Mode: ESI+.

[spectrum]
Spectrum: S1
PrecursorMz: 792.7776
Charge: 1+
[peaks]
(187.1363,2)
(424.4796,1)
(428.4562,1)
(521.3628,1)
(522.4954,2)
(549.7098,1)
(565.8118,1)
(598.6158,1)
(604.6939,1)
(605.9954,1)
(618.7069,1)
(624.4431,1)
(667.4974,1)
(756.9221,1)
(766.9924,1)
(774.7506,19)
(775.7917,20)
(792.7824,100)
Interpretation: Best ion formula, uncertain: C51H102NO4+. This scan alone may not settle the call. Retention time: 29.0 min.

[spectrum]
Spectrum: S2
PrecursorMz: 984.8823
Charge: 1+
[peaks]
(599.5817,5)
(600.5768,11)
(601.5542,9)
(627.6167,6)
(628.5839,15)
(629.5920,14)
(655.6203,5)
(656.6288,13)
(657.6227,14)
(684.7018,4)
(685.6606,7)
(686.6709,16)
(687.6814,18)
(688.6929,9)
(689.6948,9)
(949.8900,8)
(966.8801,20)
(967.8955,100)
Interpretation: Best ion formula, uncertain: C63H116NO6+. What was isolated is the M+2 isotope of that ion. Retention time: 29.1 min.

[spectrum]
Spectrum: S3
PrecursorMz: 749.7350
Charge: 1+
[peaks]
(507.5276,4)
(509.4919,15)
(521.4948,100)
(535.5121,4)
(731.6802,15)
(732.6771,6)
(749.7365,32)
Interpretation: Best ion formula, uncertain: C49H97O4+. This scan alone may not settle the call. Retention time: 29.1 min.

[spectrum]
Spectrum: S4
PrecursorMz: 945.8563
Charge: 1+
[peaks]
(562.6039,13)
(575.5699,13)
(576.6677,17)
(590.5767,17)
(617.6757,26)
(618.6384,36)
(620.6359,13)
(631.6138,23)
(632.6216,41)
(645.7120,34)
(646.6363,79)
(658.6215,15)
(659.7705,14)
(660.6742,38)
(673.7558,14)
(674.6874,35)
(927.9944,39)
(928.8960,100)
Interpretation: Best ion formula, uncertain: C59H113N2O6+. Another ion of the same compound would help confirm this. (p = 0.84). Retention time: 29.1 min.
Assigned peaks: 673.7558 C48H97+; 631.6138 C41H79N2O2+

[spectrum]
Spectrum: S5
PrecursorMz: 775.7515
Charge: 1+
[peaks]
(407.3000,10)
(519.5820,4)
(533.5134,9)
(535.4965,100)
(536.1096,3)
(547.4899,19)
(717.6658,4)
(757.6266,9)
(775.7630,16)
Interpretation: Best ion formula, uncertain: C51H99O4+. Another ion of the same compound would help confirm this. Some main peaks are unassigned, so the spectrum may be mixed. Retention time: 29.2 min.

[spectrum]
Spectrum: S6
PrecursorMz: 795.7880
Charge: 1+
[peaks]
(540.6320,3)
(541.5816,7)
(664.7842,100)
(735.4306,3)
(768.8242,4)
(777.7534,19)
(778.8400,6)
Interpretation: Best ion formula, uncertain: C50H103N2O4+. Another ion of the same compound would help confirm this. Retention time: 29.2 min.

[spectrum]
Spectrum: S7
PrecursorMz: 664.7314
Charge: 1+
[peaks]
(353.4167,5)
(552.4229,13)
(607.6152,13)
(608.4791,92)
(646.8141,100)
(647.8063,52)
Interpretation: Likely inorganic or metal-containing ion. This scan alone may not settle the call. (p = 0.78). Retention time: 29.3 min.

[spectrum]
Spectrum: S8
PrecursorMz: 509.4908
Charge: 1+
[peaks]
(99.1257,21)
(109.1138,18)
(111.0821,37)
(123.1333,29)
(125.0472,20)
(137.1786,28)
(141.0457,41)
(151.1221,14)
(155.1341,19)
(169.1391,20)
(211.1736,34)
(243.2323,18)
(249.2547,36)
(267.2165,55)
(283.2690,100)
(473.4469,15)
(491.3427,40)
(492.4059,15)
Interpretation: Best ion formula, uncertain: C33H65O3+. This scan alone may not settle the call. Some main peaks are unassigned, so the spectrum may be mixed. Retention time: 29.3 min.

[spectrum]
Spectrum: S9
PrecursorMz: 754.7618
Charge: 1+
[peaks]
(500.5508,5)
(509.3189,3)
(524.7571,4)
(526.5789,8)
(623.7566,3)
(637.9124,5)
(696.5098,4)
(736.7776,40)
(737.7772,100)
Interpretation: Best ion formula, uncertain: C48H100NO4+. This scan alone may not settle the call. Retention time: 29.3 min.

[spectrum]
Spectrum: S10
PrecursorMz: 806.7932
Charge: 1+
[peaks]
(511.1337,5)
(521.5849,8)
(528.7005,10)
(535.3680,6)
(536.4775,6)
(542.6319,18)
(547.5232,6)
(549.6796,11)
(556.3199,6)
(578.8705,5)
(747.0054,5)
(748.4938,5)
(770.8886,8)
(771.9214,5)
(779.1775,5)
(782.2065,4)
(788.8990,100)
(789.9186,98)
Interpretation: Best ion formula, uncertain: C52H104NO4+. This scan alone may not settle the call. Retention time: 29.4 min.

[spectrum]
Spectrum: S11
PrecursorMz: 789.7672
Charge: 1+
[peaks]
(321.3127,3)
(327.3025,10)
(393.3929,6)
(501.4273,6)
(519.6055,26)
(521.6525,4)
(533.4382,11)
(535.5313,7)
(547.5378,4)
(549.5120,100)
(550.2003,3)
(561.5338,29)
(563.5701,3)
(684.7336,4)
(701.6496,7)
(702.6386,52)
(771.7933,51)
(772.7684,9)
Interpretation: Best ion formula, uncertain: C52H101O4+. Another ion of the same compound would help confirm this. Some main peaks are unassigned, so the spectrum may be mixed. Retention time: 29.4 min.

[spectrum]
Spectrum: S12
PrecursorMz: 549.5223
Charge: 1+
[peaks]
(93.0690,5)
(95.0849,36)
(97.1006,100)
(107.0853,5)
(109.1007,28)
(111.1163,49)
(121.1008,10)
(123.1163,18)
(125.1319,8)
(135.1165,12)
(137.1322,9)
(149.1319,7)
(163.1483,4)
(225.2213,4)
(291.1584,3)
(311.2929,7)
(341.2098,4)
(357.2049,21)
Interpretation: Best ion formula, uncertain: C36H69O3+. (p = 0.54). Retention time: 29.4 min.
Assigned peaks: 311.2929 C20H39O2+; 163.1483 C12H19+; 149.1319 C11H17+; 137.1322 C10H17+; 135.1165 C10H15+; 125.1319 C9H17+; 123.1163 C9H15+; 121.1008 C9H13+; 111.1163 C8H15+; 109.1007 C8H13+; 107.0853 C8H11+; 97.1006 C7H13+; 95.0849 C7H11+; 93.0690 C7H9+

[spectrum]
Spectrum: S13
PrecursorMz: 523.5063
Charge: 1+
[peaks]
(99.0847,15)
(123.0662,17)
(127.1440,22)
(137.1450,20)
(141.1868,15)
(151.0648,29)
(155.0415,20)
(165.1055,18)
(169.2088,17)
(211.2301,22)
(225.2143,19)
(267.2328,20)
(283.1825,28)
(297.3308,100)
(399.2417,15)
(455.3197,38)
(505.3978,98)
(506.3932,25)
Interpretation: Best ion formula, uncertain: C34H67O3+. This scan alone may not settle the call. Retention time: 29.4 min.

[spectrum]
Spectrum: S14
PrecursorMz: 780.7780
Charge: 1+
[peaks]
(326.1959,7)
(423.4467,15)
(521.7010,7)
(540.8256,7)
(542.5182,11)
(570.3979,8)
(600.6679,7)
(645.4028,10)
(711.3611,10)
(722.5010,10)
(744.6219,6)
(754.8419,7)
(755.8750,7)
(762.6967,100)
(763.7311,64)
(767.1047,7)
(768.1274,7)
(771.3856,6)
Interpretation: Best ion formula, uncertain: C50H102NO4+. This scan alone may not settle the call. Retention time: 29.4 min.

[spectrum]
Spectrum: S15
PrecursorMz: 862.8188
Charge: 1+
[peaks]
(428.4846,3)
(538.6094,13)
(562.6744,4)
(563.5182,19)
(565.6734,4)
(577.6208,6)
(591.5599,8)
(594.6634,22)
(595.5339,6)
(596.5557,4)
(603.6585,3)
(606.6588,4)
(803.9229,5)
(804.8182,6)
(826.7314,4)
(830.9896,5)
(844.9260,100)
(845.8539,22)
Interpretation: Best ion formula, uncertain: C55H108NO5+. This scan alone may not settle the call. Retention time: 29.4 min.

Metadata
Source given for the study: soil microbial community
MS platform: LTQ Orbitrap Velos Pro
Study design: Arid grassland soil was dried at 45 C for 7 days to simulate summer drought, then wet to 19% water content. The soil lipidome was profiled over the first 180 min after wet-up, compared with the dry soil at 0 min.
Treatment: dry soil, no rewetting
Material: arid grassland soil
Method: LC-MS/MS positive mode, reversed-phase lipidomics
Time: 0 min after wet-up
Data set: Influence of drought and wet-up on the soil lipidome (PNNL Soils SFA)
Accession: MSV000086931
